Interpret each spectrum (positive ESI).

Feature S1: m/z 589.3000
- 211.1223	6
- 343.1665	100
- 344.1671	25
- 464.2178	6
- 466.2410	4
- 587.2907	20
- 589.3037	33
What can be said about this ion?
Tentatively C=CC1=C(C)C(CC2=NC(=Cc3[nH]c(CC4NC(=O)C(C)=C4CC)c(C)c3CCC(=O)O)C(CCC(=O)O)=C2C)NC1=O (C33H40N4O6, [M+H]+). Likely class: Tetrapyrroles and derivatives. Elutes at 213 s.
Annotated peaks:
- 211.1223 C14H15N2+
- 343.1665 C19H23N2O4+
- 464.2178 C26H30N3O5+
- 466.2410 C31H32NO3+
- 589.3037 C33H41N4O6+ (precursor)
Candidates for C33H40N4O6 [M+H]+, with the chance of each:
- C=CC1=C(C)C(CC2=NC(=Cc3[nH]c(CC4NC(=O)C(C)=C4CC)c(C)c3CCC(=O)O)C(CCC(=O)O)=C2C)NC1=O (58%)
- not listed (42%)

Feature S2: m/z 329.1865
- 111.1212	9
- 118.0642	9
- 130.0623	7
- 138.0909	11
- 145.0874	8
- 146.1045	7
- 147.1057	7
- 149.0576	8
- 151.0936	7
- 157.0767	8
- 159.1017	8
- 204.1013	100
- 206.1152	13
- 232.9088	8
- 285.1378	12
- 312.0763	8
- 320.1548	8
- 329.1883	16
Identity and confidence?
C19H25N2O3+; most likely C19H24N2O3 as [M+H]+. No structure assigned. Elutes at 215 s.
Annotated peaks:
- 118.0642 C8H8N+
- 138.0909 C8H12NO+
- 157.0767 C10H9N2+
- 159.1017 C8H15O3+
- 204.1013 C12H14NO2+
- 329.1883 C19H25N2O3+ (precursor)

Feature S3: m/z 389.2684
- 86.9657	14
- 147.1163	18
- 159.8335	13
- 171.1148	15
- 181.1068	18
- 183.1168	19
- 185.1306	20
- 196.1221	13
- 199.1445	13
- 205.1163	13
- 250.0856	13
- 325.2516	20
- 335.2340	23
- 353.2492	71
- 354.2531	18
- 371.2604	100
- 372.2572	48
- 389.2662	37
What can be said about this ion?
Ion formula C24H37O4+; adduct and structure open. Elutes at 217 s.

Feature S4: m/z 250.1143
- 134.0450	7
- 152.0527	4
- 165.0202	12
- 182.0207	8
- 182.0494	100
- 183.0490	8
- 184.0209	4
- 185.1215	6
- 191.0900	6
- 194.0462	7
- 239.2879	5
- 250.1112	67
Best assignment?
Best ion formula, uncertain: C11H16N5S+. This scan alone may not settle the call. Elutes at 231 s.
Annotated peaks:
- 134.0450 C5H4N5+
- 152.0527 C8H10NS+ (C3H6N4 lost)
- 182.0494 C6H8N5S+ (C5H8 lost)
- 250.1112 C11H16N5S+ (precursor)
Candidates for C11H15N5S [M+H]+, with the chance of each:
- N-(3-methylbut-2-enyl)-2-methylsulfanyl-7H-purin-6-amine, CSc1nc(NCC=C(C)C)c2[nH]cnc2n1 (26%)
- not listed (74%)

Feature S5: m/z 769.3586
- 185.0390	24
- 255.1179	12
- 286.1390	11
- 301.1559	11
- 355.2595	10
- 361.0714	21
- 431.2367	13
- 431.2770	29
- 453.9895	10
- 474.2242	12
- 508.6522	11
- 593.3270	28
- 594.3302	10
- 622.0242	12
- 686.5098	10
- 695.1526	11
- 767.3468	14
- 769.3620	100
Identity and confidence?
Best ion formula, uncertain: C36H58NaO16+. This scan alone may not settle the call. Elutes at 232 s.
Annotated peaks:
- 255.1179 C20H15+
- 355.2595 C22H36NaO2+
- 593.3270 C30H50NaO10+
- 769.3620 C36H58NaO16+ (precursor)

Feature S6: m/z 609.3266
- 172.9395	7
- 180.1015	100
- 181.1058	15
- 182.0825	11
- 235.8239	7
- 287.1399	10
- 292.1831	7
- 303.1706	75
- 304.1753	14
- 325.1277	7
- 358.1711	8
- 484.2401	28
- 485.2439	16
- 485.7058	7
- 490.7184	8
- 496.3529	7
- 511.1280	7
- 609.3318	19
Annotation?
Best ion formula, uncertain: C33H45N4O7+. This scan alone may not settle the call. Elutes at 234 s.
Annotated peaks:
- 180.1015 C10H14NO2+
- 182.0825 C9H12NO3+
- 287.1399 C16H19N2O3+
- 303.1706 C17H23N2O3+
- 485.2439 C30H33N2O4+
- 609.3318 C33H45N4O7+ (precursor)

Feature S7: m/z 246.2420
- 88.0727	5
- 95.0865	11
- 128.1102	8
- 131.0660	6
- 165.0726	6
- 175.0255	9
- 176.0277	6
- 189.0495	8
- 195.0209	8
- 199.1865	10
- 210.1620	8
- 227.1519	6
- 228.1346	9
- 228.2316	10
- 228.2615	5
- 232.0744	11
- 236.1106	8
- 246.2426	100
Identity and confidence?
Best ion formula, uncertain: C14H32NO2+. This scan alone may not settle the call. Elutes at 237 s.

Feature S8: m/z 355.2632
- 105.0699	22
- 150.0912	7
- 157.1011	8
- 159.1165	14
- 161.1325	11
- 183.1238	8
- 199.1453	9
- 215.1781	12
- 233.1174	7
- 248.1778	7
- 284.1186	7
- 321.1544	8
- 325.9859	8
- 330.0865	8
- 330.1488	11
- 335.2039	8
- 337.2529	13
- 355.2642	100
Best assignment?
Best ion formula, uncertain: C24H35O2+. Elutes at 237 s.

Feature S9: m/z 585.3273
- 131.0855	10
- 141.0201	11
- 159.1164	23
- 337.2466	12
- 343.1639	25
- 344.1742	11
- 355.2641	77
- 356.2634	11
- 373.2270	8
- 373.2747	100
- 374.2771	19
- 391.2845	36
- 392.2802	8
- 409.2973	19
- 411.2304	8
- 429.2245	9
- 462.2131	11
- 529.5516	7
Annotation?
C30H49O11+; most likely C30H48O11 as [M+H]+. No structure assigned. Likely class: Steroids and steroid derivatives. Elutes at 238 s.
Annotated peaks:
- 131.0855 C10H11+
- 159.1164 C12H15+
- 355.2641 C24H35O2+
- 373.2747 C24H37O3+
- 391.2845 C24H39O4+
- 409.2973 C24H41O5+

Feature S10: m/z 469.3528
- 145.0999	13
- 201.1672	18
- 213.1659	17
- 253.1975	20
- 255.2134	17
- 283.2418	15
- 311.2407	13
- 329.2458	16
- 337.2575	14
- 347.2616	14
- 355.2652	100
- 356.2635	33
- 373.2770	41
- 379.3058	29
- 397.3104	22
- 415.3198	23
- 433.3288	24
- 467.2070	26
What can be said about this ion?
Best ion formula, uncertain: C27H49O6+. Elutes at 240 s.

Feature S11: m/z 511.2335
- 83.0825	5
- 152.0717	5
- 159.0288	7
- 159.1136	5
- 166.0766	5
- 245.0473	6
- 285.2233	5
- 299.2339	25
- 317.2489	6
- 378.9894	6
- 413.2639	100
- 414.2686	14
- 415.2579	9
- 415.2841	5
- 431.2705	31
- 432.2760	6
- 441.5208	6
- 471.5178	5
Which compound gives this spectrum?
C24H40NaO8S+; most likely C24H40O8S as [M+Na]+. No structure assigned. Likely class: Steroids and steroid derivatives. Elutes at 240 s.
Annotated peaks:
- 159.0288 C6H7O5+
- 299.2339 C19H32NaO+
- 413.2639 C24H38NaO4+ (H2O4S lost)
- 415.2841 C24H40NaO4+ (O4S lost)

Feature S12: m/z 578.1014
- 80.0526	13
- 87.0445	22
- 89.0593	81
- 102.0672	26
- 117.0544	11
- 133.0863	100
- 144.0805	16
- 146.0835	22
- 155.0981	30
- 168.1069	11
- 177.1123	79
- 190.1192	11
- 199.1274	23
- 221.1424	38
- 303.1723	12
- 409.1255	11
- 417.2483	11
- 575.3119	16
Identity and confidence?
Low-mass fragments fit 144.0805 C10H10N+, 117.0544 C5H9O3+, 89.0593 C4H9O2+, 87.0445 C4H7O2+. Elutes at 241 s.

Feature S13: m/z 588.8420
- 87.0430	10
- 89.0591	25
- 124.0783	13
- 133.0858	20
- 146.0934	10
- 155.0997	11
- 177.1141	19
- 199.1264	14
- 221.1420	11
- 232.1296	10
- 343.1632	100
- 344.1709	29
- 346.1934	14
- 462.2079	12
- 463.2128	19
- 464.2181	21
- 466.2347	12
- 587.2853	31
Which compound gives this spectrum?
Low-mass fragments fit 89.0591 C4H9O2+, 87.0430 C4H7O2+. Elutes at 241 s.

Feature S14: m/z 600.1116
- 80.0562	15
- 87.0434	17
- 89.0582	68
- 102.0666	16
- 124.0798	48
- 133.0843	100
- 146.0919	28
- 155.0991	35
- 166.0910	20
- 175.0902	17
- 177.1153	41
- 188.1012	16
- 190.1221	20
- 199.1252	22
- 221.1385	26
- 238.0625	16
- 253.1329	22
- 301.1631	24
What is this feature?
Low-mass fragments fit 87.0434 C4H7O2+. Elutes at 243 s.

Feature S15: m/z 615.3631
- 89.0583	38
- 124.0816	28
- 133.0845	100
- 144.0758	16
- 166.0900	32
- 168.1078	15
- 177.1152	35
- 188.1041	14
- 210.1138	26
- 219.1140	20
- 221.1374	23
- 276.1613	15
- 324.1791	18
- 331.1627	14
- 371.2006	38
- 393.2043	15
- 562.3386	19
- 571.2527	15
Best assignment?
Low-mass fragments fit 144.0758 C5H10N3O2+. Elutes at 243 s.

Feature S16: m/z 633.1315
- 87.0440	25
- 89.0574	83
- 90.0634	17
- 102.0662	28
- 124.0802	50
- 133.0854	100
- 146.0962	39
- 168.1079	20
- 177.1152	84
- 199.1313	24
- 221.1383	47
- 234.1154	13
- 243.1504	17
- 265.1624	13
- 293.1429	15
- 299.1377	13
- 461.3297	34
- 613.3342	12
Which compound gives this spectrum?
Low-mass fragments fit 146.0962 C10H12N+, 87.0440 C4H7O2+. Elutes at 245 s.

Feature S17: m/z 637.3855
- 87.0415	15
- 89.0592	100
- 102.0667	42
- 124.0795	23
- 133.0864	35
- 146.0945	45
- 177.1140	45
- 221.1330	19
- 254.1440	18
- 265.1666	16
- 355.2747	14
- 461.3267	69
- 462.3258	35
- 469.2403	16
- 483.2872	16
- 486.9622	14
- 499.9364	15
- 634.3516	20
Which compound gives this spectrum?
Best ion formula, uncertain: C31H57O13+. This scan alone may not settle the call. Elutes at 245 s.

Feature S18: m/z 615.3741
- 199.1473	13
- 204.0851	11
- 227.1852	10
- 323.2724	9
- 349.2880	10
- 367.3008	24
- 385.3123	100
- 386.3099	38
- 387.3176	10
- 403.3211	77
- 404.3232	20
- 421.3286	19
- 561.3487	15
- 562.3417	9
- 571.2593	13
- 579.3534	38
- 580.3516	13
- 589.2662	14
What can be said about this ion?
Ion formula C32H55O11+; adduct and structure open. This scan alone may not settle the call. Elutes at 246 s.
Annotated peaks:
- 199.1473 C15H19+
- 323.2724 C24H35+
- 385.3123 C26H41O2+
- 403.3211 C26H43O3+
- 421.3286 C26H45O4+
- 579.3534 C32H51O9+ (2 H2O lost)

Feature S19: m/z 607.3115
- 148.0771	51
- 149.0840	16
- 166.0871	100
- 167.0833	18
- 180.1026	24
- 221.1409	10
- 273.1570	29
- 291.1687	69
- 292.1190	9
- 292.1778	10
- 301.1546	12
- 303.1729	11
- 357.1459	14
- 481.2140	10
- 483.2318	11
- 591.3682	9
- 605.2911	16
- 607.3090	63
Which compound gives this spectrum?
Best ion formula, uncertain: C33H43N4O7+. This scan alone may not settle the call. Elutes at 247 s.
Annotated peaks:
- 166.0871 C9H12NO2+
- 180.1026 C10H14NO2+
- 273.1570 C11H21N4O4+
- 292.1190 C15H18NO5+
- 301.1546 C17H21N2O3+
- 481.2140 C30H29N2O4+
- 483.2318 C30H31N2O4+
- 607.3090 C33H43N4O7+ (precursor)

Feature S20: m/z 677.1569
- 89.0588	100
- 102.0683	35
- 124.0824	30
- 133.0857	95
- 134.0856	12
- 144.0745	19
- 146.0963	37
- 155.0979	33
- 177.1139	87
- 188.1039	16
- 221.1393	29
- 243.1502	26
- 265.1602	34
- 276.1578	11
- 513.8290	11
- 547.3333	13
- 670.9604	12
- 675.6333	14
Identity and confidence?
Low-mass fragments fit 146.0963 C10H12N+, 89.0588 C4H9O2+. Elutes at 247 s.

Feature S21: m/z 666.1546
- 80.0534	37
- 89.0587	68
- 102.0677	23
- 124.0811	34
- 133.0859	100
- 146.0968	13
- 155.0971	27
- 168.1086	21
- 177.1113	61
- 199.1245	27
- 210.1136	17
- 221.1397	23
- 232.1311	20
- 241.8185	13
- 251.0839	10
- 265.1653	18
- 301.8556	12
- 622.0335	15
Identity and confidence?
Low-mass fragments fit 146.0968 C10H12N+, 89.0587 C4H9O2+. Elutes at 247 s.

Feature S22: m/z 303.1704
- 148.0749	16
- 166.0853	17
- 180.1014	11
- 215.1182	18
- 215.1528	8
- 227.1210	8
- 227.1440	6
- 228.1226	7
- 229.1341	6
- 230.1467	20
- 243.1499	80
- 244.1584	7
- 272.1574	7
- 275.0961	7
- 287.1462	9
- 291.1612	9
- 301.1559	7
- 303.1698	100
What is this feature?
C17H23N2O3+; most likely C17H22N2O3 as [M+H]+. No structure assigned. Elutes at 248 s.
Annotated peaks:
- 148.0749 C9H10NO+
- 166.0853 C9H12NO2+
- 180.1014 C10H14NO2+
- 215.1182 C13H15N2O+ (C4H8O2 lost)
- 215.1528 C14H19N2+ (C3H4O3 lost)
- 227.1440 C16H19O+ (CH4N2O2 lost)
- 229.1341 C14H17N2O+ (C3H6O2 lost)
- 243.1499 C15H19N2O+ (C2H4O2 lost)
- 303.1698 C17H23N2O3+ (precursor)

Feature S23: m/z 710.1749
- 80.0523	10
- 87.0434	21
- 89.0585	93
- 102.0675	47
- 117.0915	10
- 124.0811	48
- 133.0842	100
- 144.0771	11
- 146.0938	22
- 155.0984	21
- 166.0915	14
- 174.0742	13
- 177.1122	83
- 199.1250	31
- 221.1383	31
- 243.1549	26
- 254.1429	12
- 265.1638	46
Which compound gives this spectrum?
Low-mass fragments fit 89.0585 C4H9O2+, 87.0434 C4H7O2+. Elutes at 249 s.

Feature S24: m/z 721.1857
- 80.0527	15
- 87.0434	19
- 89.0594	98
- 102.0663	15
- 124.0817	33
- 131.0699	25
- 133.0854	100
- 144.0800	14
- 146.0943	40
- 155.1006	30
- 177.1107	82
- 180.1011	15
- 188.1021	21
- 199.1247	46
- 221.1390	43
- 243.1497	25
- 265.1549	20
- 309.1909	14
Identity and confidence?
Low-mass fragments fit 89.0594 C4H9O2+, 87.0434 C4H7O2+. Elutes at 250 s.

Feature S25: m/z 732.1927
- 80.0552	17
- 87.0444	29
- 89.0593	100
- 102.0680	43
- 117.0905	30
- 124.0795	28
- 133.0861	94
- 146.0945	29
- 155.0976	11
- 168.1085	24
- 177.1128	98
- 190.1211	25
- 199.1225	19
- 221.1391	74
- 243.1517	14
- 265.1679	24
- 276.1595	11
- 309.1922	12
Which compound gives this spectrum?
Best ion formula, uncertain: C37H34NO15+. This scan alone may not settle the call. Elutes at 251 s.
Annotated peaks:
- 87.0444 C4H7O2+
- 89.0593 C4H9O2+
- 117.0905 C6H13O2+
- 133.0861 C6H13O3+
- 177.1128 C8H17O4+
- 276.1595 C16H22NO3+

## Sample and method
Organism: Homo sapiens
Acquired on: impact
Time: day 0
Clinical group: healthy
Method: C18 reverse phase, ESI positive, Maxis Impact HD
Material: feces
Extract: ethanol-water (9:1)
Title: Malawi Legume Study
